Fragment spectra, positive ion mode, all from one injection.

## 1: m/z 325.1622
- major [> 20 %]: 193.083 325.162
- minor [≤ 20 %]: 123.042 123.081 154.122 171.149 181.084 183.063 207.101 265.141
Ion formula probably C15H26NaO6+. RT = 355 s.
Peak formulas, by exact mass: m/z 325.162 C15H26NaO6+ precursor; m/z 265.141 C13H22NaO4+; m/z 207.101 C10H16NaO3+; m/z 193.083 C9H14NaO3+; m/z 183.063 C7H12NaO4+; m/z 181.084 C8H14NaO3+; m/z 123.081 C8H11O+; m/z 123.042 C5H8NaO2+

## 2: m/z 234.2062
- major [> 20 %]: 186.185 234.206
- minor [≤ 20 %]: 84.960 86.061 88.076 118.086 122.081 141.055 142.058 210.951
[M+H]+ of C12H27NO3; best candidate, uncertain: N,N-bis(2-hydroxyethyl)octan-1-amine oxide, CCCCCCCC[N+]([O-])(CCO)CCO. RT = 341 s.
Possible structures for C12H27NO3 [M+H]+ (probability): N,N-bis(2-hydroxyethyl)octan-1-amine oxide, CCCCCCCC[N+]([O-])(CCO)CCO, p=0.52; CCCCC(CC)C[N+]([O-])(CCO)CCO (in silico), p=0.04; not listed, p=0.44
Peak formulas, by exact mass: m/z 234.206 C12H28NO3+ precursor; m/z 186.185 C11H24NO+; m/z 122.081 C4H12NO3+; m/z 118.086 C5H12NO2+; m/z 88.076 C4H10NO+

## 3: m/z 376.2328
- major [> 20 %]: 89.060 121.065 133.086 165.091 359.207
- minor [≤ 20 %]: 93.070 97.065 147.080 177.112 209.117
[M+NH4]+ of C18H30O7, probably OCCOCCOCCOCCOCCOCCOc1ccccc1. Likely class: Phenol ethers. RT = 392 s.
Possible structures for C18H30O7 [M+NH4]+ (probability): OCCOCCOCCOCCOCCOCCOc1ccccc1, p=0.76; not listed, p=0.24
Peak formulas, by exact mass: m/z 359.207 C18H31O7+; m/z 177.112 C8H17O4+ from *CCOCCOCCOCCO; m/z 165.091 C10H13O2+ from *CCOCCOc1ccccc1; m/z 147.080 C10H11O+; m/z 133.086 C6H13O3+ from *CCOCCOCCO; m/z 121.065 C8H9O+ from *CCOc1ccccc1; m/z 97.065 C6H9O+; m/z 93.070 C7H9+; m/z 89.060 C4H9O2+ from *CCOCCO

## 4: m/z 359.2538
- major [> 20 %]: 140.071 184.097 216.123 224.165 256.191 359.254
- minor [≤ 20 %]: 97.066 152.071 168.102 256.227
Small ions: 152.071 C8H10NO2+, 140.071 C7H10NO2+. No confident formula. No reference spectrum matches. RT = 342 s

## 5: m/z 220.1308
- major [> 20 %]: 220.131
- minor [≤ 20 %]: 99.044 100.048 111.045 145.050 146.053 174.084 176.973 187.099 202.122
The ion is C11H19NNaO2+. Another ion of the same compound would help confirm this. RT = 349 s

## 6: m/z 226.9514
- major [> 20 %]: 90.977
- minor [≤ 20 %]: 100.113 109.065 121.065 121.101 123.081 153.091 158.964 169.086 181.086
No confident formula. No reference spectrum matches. RT = 353 s

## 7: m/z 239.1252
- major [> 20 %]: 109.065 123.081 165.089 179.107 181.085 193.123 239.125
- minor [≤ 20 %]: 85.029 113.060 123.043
Likely formula C11H20O4 ([M+Na]+, ion C11H20NaO4+). This scan alone may not settle the call. RT = 327 s.
Peak formulas, by exact mass: m/z 239.125 C11H20NaO4+ precursor; m/z 181.085 C8H14NaO3+; m/z 179.107 C11H15O2+; m/z 165.089 C8H14NaO2+; m/z 123.081 C8H11O+; m/z 123.043 C5H8NaO2+; m/z 113.060 C6H9O2+; m/z 109.065 C7H9O+; m/z 85.029 C4H5O2+

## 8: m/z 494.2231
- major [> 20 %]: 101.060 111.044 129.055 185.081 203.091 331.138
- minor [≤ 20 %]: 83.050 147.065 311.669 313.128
The ion is C21H36NO12+. RT = 377 s.
Peak formulas, by exact mass: m/z 313.128 C15H21O7+; m/z 203.091 C9H15O5+; m/z 185.081 C9H13O4+; m/z 147.065 C6H11O4+; m/z 129.055 C6H9O3+; m/z 111.044 C6H7O2+; m/z 101.060 C5H9O2+; m/z 83.050 C5H7O+

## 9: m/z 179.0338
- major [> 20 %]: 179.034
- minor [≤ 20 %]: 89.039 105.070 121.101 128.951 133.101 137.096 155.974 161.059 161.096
The ion is C9H7O4+. RT = 364 s

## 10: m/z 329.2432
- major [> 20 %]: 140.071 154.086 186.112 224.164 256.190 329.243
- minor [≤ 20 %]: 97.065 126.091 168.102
Small ions: 126.091 C7H12NO+, 97.065 C6H9O+. No confident formula. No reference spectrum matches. RT = 379 s

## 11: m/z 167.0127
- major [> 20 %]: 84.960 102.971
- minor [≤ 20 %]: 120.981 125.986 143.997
Reads as inorganic or metal-containing ion. RT = 363 s

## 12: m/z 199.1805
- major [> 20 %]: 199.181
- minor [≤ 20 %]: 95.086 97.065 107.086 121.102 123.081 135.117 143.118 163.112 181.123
Ion formula probably C11H23N2O+. RT = 344 s.
Peak formulas, by exact mass: m/z 199.181 C11H23N2O+ precursor; m/z 143.118 C7H15N2O+; m/z 135.117 C10H15+; m/z 121.102 C9H13+; m/z 107.086 C8H11+; m/z 97.065 C6H9O+; m/z 95.086 C7H11+

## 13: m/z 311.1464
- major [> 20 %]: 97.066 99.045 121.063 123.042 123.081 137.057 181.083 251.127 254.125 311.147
Ion formula probably C14H24NaO6+. RT = 395 s.
Peak formulas, by exact mass: m/z 311.147 C14H24NaO6+ precursor; m/z 251.127 C12H20NaO4+; m/z 181.083 C8H14NaO3+; m/z 137.057 C6H10NaO2+; m/z 123.081 C8H11O+; m/z 123.042 C5H8NaO2+; m/z 121.063 C6H10NaO+; m/z 99.045 C5H7O2+; m/z 97.066 C6H9O+

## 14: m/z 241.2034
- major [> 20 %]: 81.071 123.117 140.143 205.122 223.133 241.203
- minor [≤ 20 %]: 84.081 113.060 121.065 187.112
Small ions: 84.081 C5H10N+. Often a marker: 84.081 (lysine or pipecolate immonium); isomers are possible. No confident formula. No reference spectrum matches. RT = 364 s

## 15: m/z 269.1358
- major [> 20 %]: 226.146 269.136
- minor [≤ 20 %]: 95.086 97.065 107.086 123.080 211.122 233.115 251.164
Ion formula probably C12H22NaO5+. Another ion of the same compound would help confirm this. Some main peaks are unassigned, so the spectrum may be mixed. RT = 391 s

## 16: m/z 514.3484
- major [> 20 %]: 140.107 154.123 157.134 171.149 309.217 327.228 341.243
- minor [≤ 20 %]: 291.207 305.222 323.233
Ion formula probably C26H48N3O7+. RT = 376 s.
Peak formulas, by exact mass: m/z 327.228 C17H31N2O4+; m/z 323.233 C18H31N2O3+; m/z 291.207 C17H27N2O2+; m/z 171.149 C9H19N2O+; m/z 157.134 C8H17N2O+; m/z 154.123 C9H16NO+; m/z 140.107 C8H14NO+

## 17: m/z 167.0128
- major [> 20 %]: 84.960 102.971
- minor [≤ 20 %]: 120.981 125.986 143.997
Reads as inorganic or metal-containing ion. RT = 335 s

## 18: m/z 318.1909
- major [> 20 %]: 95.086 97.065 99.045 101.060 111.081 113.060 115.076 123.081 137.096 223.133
Likely formula C15H24O6 ([M+NH4]+, ion C15H28NO6+). RT = 371 s.
Possible structures for C15H24O6 [M+NH4]+ (probability): CC=COC1C(C2COC(C)(C)O2)OC2OC(C)(C)OC21, p=0.11; not listed, p=0.89
Peak formulas, by exact mass: m/z 223.133 C13H19O3+; m/z 137.096 C9H13O+; m/z 123.081 C8H11O+; m/z 115.076 C6H11O2+; m/z 113.060 C6H9O2+; m/z 111.081 C7H11O+; m/z 101.060 C5H9O2+; m/z 99.045 C5H7O2+; m/z 97.065 C6H9O+; m/z 95.086 C7H11+

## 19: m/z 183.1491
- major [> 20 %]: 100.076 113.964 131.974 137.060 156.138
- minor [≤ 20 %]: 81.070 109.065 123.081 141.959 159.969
Likely formula C10H18N2O ([M+H]+, ion C10H19N2O+). Some main peaks are unassigned, so the spectrum may be mixed. RT = 340 s

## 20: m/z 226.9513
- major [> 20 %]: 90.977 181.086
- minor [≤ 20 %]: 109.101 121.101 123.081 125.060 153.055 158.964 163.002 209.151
Probably not a sample metabolite as such: salt cluster ion, C3HO4F3Na3+. This scan alone may not settle the call. RT = 399 s

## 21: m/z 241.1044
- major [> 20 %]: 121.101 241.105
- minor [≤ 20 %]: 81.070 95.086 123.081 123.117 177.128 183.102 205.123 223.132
Ion formula probably C10H18NaO5+. RT = 344 s.
Peak formulas, by exact mass: m/z 241.105 C10H18NaO5+ precursor; m/z 183.102 C10H15O3+; m/z 123.117 C9H15+; m/z 123.081 C8H11O+; m/z 121.101 C9H13+; m/z 95.086 C7H11+; m/z 81.070 C6H9+

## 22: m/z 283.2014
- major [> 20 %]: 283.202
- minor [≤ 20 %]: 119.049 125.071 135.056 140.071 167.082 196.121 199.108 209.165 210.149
Small ions: 167.082 C8H11N2O2+, 140.071 C7H10NO2+, 125.071 C6H9N2O+. No confident formula. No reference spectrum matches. RT = 336 s

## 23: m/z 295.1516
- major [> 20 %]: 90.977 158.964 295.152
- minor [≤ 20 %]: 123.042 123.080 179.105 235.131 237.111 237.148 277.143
Ion formula probably C12H19N6O3+. The call may need more than this one scan. RT = 385 s

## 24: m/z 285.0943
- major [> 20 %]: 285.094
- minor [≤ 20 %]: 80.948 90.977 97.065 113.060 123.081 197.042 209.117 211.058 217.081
Small ions: 123.081 C8H11O+, 113.060 C6H9O2+, 97.065 C6H9O+. No confident formula. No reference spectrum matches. RT = 343 s

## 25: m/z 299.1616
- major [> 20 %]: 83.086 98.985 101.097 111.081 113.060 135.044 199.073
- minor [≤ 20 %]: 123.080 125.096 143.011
[M+H]+ of C12H27O6P; probably Bis(2-butoxyethyl) hydrogen phosphate, CCCCOCCOP(=O)(O)OCCOCCCC or a near isomer. Likely class: Organic phosphoric acids and derivatives. RT = 366 s.
Possible structures for C12H27O6P [M+H]+ (probability): Bis(2-butoxyethyl) hydrogen phosphate, CCCCOCCOP(=O)(O)OCCOCCCC, p=0.43; bis(1-butoxyethyl) hydrogen phosphate, CCCCOC(C)OP(=O)(O)OC(C)OCCCC, p=0.06; bis(2-butan-2-yloxyethyl) hydrogen phosphate, CCC(C)OCCOP(=O)(O)OCCOC(C)CC, p=0.05; not listed, p=0.46
Peak formulas, by exact mass: m/z 199.073 C6H16O5P+; m/z 143.011 C2H8O5P+; m/z 135.044 C8H7O2+; m/z 125.096 C8H13O+; m/z 123.080 C8H11O+; m/z 113.060 C6H9O2+; m/z 111.081 C7H11O+; m/z 101.097 C6H13O+; m/z 98.985 H4O4P+; m/z 83.086 C6H11+

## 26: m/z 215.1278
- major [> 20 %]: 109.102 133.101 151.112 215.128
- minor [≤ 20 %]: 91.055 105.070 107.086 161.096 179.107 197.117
A weak lead: FA 11:2;O2, C11H18O4, [M+H]+. RT = 356 s.
Peak formulas, by exact mass: m/z 215.128 C11H19O4+ precursor; m/z 179.107 C11H15O2+; m/z 161.096 C11H13O+; m/z 151.112 C10H15O+; m/z 133.101 C10H13+; m/z 109.102 C8H13+; m/z 107.086 C8H11+; m/z 105.070 C8H9+; m/z 91.055 C7H7+

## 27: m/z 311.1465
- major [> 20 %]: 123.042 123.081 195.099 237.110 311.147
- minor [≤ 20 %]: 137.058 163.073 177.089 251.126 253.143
Ion formula probably C14H24NaO6+. RT = 354 s.
Peak formulas, by exact mass: m/z 311.147 C14H24NaO6+ precursor; m/z 253.143 C12H22NaO4+; m/z 251.126 C12H20NaO4+; m/z 237.110 C11H18NaO4+; m/z 195.099 C9H16NaO3+; m/z 177.089 C9H14NaO2+; m/z 163.073 C8H12NaO2+; m/z 137.058 C6H10NaO2+; m/z 123.081 C8H11O+; m/z 123.042 C5H8NaO2+

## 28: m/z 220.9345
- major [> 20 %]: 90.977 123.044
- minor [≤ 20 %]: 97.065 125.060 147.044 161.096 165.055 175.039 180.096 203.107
No confident formula. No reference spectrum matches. RT = 391 s

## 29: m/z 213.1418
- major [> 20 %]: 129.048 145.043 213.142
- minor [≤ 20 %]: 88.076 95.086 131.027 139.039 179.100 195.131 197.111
Losses from the precursor: H2O to 195.131. Small ions: 95.086 C7H11+. No confident formula. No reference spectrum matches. RT = 344 s

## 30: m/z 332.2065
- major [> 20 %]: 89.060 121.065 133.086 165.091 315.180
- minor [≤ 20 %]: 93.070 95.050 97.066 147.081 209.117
[M+NH4]+ of C16H26O6, probably 2-[2-[2-[2-(2-phenoxyethoxy)ethoxy]ethoxy]ethoxy]ethanol, OCCOCCOCCOCCOCCOc1ccccc1. Likely class: Phenol ethers. RT = 382 s.
Possible structures for C16H26O6 [M+NH4]+ (probability): 2-[2-[2-[2-(2-phenoxyethoxy)ethoxy]ethoxy]ethoxy]ethanol, OCCOCCOCCOCCOCCOc1ccccc1, p=0.75; not listed, p=0.25
Peak formulas, by exact mass: m/z 165.091 C10H13O2+ from *CCOCCOc1ccccc1; m/z 147.081 C10H11O+; m/z 133.086 C6H13O3+ from *CCOCCOCCO; m/z 121.065 C8H9O+ from *CCOc1ccccc1; m/z 97.066 C6H9O+; m/z 95.050 C6H7O+ from *Oc1ccccc1; m/z 93.070 C7H9+; m/z 89.060 C4H9O2+ from *CCOCCO

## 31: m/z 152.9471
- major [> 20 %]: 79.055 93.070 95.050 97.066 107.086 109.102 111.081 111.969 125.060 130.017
No confident formula. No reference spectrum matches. RT = 354 s

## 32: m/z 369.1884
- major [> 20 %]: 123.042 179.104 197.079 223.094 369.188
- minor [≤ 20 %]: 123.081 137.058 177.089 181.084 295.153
Likely formula C17H30O7 ([M+Na]+, ion C17H30NaO7+). RT = 367 s.
Peak formulas, by exact mass: m/z 369.188 C17H30NaO7+ precursor; m/z 295.153 C14H24NaO5+; m/z 223.094 C10H16NaO4+; m/z 197.079 C8H14NaO4+; m/z 181.084 C8H14NaO3+; m/z 179.104 C9H16NaO2+; m/z 177.089 C9H14NaO2+; m/z 137.058 C6H10NaO2+; m/z 123.081 C8H11O+; m/z 123.042 C5H8NaO2+

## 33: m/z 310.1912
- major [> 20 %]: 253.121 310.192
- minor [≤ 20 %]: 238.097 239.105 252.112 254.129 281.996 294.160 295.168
Likely formula C19H23N3O ([M+H]+, ion C19H24N3O+). RT = 392 s.
Peak formulas, by exact mass: m/z 310.192 C19H24N3O+ precursor; m/z 295.168 C18H21N3O+•; m/z 253.121 C15H15N3O+•; m/z 239.105 C14H13N3O+•; m/z 238.097 C14H12N3O+

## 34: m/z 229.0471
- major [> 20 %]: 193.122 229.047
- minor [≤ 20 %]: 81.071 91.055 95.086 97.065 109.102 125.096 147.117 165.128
Small ions: 91.055 C7H7+. Often a marker: 91.055 (benzyl or tropylium); isomers are possible. No confident formula. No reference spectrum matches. RT = 353 s

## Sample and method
Instrument: Q Exactive
Sample metadata: method: positive mode; run type: blank
Study: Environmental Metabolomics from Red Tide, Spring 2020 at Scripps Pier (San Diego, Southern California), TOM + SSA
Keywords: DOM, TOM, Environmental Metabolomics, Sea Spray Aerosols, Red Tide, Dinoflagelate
